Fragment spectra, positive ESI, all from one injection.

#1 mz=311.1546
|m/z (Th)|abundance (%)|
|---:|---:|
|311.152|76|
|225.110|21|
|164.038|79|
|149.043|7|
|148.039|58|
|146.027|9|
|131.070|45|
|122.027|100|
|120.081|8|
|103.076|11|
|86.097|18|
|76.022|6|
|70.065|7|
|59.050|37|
Small ions: 120.081 C8H10N+, 86.097 C5H12N+, 70.065 C4H8N+, 59.050 C3H7O+. Possible markers: 86.097 (leucine or isoleucine immonium). Retention time: 142 s.

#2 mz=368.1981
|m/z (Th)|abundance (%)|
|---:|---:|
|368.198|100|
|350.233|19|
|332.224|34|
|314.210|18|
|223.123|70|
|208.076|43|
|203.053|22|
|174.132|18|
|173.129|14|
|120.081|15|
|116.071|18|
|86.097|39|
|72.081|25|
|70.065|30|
Small ions: 120.081 C8H10N+, 116.071 C5H10NO2+, 86.097 C5H12N+, 72.081 C4H10N+, 70.065 C4H8N+. Possible markers: 120.081 (phenylalanine immonium), 86.097 (leucine or isoleucine immonium), 70.065 (proline immonium). Retention time: 143 s.

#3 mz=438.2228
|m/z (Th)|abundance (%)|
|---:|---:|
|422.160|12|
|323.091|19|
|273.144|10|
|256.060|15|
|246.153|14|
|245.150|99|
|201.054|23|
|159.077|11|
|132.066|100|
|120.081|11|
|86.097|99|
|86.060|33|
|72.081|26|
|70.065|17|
Small ions: 132.066 C5H10NO3+, 120.081 C8H10N+, 86.097 C5H12N+, 86.060 C4H8NO+, 72.081 C4H10N+, 70.065 C4H8N+. Possible markers: 86.097 (leucine or isoleucine immonium), 70.065 (proline immonium). Retention time: 145 s.

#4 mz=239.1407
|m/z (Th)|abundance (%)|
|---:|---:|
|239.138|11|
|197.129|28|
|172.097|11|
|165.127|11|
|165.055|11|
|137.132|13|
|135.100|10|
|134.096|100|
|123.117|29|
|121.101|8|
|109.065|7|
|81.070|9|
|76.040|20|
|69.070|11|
Likely formula C12H18N2O3 ([M+H]+, ion C12H19N2O3+). Class: Carboxylic acids and derivatives. This scan alone may not settle the call. Retention time: 152 s.
Assigned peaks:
  m/z 69.070 C5H9+
  m/z 76.040 C2H6NO2+
  m/z 81.070 C6H9+
  m/z 109.065 C7H9O+
  m/z 121.101 C9H13+
  m/z 123.117 C9H15+
  m/z 134.096 C9H12N+
  m/z 137.132 C10H17+
  m/z 165.055 C9H9O3+ (C3H10N2 lost)
  m/z 165.127 C11H17O+ (CH2N2O2 lost)
  m/z 172.097 C8H14NO3+ (C4H5N lost)
  m/z 197.129 C10H17N2O2+ (C2H2O lost)
  m/z 239.138 C12H19N2O3+ (precursor)
Ranked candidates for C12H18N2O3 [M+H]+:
  CC(=O)NC(CCCCn1cccc1)C(=O)O (in silico) (0.16)
  not listed (0.84)

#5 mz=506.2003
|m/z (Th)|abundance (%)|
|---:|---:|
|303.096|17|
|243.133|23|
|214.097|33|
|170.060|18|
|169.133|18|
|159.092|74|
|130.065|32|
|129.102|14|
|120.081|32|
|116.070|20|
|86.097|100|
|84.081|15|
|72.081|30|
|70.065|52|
Small ions: 130.065 C9H8N+, 120.081 C8H10N+, 116.070 C5H10NO2+, 86.097 C5H12N+, 84.081 C5H10N+, 72.081 C4H10N+, 70.065 C4H8N+. Possible markers: 130.065 (indole methylene), 120.081 (phenylalanine immonium), 86.097 (leucine or isoleucine immonium). Retention time: 153 s.

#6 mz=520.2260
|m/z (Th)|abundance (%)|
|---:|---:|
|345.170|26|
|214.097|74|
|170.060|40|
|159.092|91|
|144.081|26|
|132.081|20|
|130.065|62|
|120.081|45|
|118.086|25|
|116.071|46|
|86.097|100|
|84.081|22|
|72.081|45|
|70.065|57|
Small ions: 144.081 C10H10N+, 132.081 C9H10N+, 130.065 C9H8N+, 120.081 C8H10N+, 118.086 C5H12NO2+, 116.071 C5H10NO2+, 86.097 C5H12N+, 84.081 C5H10N+, 72.081 C4H10N+, 70.065 C4H8N+. Possible markers: 130.065 (indole methylene), 120.081 (phenylalanine immonium), 86.097 (leucine or isoleucine immonium). Retention time: 153 s.

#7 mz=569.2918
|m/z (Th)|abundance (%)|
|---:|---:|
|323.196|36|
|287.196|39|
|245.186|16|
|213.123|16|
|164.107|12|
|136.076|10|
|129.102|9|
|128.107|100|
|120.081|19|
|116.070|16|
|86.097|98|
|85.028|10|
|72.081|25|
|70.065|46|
Losses from the precursor: C12H20O10 to 245.186. Small ions: 120.081 C8H10N+, 116.070 C5H10NO2+, 86.097 C5H12N+, 85.028 C4H5O2+, 72.081 C4H10N+, 70.065 C4H8N+. Possible markers: 120.081 (phenylalanine immonium), 86.097 (leucine or isoleucine immonium), 70.065 (proline immonium). Retention time: 155 s.

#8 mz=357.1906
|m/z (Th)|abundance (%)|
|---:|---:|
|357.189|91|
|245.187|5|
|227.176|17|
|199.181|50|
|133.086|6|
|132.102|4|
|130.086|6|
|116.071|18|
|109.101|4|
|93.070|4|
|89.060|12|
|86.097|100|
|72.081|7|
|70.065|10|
Small ions: 116.071 C5H10NO2+, 89.060 C4H9O2+, 86.097 C5H12N+, 72.081 C4H10N+, 70.065 C4H8N+. Possible markers: 86.097 (leucine or isoleucine immonium). Retention time: 159 s.

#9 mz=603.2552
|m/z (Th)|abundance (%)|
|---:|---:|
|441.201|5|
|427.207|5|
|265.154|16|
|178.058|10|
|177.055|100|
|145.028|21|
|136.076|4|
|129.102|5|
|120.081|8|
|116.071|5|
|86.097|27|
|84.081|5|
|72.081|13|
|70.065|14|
Likely formula C30H38N2O11 ([M+H]+, ion C30H39N2O11+). This scan alone may not settle the call. Retention time: 160 s.
Assigned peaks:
  m/z 70.065 C4H8N+
  m/z 72.081 C4H10N+
  m/z 84.081 C5H10N+
  m/z 86.097 C5H12N+
  m/z 116.071 C5H10NO2+
  m/z 120.081 C8H10N+
  m/z 129.102 C6H13N2O+
  m/z 145.028 C9H5O2+
  m/z 177.055 C10H9O3+
  m/z 265.154 C14H21N2O3+
  m/z 427.207 C20H31N2O8+
  m/z 441.201 C24H29N2O6+
Ranked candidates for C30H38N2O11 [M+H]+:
  COc1cc(C=CC(=O)NCCCCNC(=O)C=Cc2ccc(OC3OC(CO)C(O)C(O)C3O)c(OC)c2)ccc1O (in silico) (0.14)
  not listed (0.86)

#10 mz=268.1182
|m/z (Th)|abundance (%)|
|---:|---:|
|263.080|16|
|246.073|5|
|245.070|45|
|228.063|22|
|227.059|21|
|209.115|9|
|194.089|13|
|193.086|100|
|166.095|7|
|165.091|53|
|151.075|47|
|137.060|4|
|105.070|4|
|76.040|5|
Formula candidates: C13H18NO5+ (score 0.20, explains 49%). Losses from the precursor: C2H5NO2 to 193.086. Retention time: 164 s.

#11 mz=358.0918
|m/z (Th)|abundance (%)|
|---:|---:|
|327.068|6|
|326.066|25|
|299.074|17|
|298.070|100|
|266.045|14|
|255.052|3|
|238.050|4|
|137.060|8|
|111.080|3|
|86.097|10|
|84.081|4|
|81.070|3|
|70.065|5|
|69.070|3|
Best ion formula, uncertain: C18H16NO7+. Retention time: 171 s.
Assigned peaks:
  m/z 70.065 C4H8N+
  m/z 137.060 C8H9O2+
  m/z 238.050 C14H8NO3+
  m/z 266.045 C15H8NO4+ (C3H8O3 lost)
  m/z 298.070 C16H12NO5+ (C2H4O2 lost)
  m/z 326.066 C17H12NO6+ (CH4O lost)

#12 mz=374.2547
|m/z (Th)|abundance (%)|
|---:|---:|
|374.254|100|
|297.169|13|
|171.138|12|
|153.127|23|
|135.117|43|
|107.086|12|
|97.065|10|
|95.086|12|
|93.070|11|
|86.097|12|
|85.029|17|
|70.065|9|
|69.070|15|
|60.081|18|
Likely formula C19H35NO6 ([M+H]+, ion C19H36NO6+). Retention time: 174 s.
Assigned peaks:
  m/z 60.081 C3H10N+
  m/z 69.070 C5H9+
  m/z 70.065 C4H8N+
  m/z 85.029 C4H5O2+
  m/z 86.097 C5H12N+
  m/z 93.070 C7H9+
  m/z 95.086 C7H11+
  m/z 97.065 C6H9O+
  m/z 107.086 C8H11+
  m/z 135.117 C10H15+
  m/z 153.127 C10H17O+
  m/z 171.138 C10H19O2+
  m/z 297.169 C16H25O5+ (C3H11NO lost)
  m/z 374.254 C19H36NO6+ (precursor)

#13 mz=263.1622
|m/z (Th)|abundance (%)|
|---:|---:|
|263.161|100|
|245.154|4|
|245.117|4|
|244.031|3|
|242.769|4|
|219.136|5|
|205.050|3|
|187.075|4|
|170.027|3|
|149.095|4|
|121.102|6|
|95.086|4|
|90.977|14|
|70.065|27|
Small ions: 121.102 C9H13+, 95.086 C7H11+, 70.065 C4H8N+. Possible markers: 70.065 (proline immonium). Retention time: 206 s.

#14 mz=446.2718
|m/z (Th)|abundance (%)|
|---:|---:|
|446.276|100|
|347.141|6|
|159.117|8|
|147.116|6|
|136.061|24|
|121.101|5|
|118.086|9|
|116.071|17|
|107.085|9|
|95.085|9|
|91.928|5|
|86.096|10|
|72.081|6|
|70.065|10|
Formula candidates: C22H40NO8+ (score 0.10, explains 87%). Small ions: 159.117 C12H15+, 121.101 C9H13+, 118.086 C5H12NO2+, 116.071 C5H10NO2+, 107.085 C8H11+, 95.085 C7H11+, 86.096 C5H12N+, 72.081 C4H10N+, 70.065 C4H8N+. Possible markers: 86.096 (leucine or isoleucine immonium), 70.065 (proline immonium). Retention time: 208 s.

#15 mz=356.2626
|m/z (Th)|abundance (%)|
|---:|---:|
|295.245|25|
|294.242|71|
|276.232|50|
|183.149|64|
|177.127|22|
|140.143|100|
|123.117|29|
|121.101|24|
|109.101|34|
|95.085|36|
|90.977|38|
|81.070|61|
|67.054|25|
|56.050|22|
Small ions: 140.143 C9H18N+, 123.117 C9H15+, 121.101 C9H13+, 109.101 C8H13+, 95.085 C7H11+, 81.070 C6H9+, 67.054 C5H7+, 56.050 C3H6N+. Retention time: 216 s.

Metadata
Organism: Mus musculus
Instrument: Q Exactive
Study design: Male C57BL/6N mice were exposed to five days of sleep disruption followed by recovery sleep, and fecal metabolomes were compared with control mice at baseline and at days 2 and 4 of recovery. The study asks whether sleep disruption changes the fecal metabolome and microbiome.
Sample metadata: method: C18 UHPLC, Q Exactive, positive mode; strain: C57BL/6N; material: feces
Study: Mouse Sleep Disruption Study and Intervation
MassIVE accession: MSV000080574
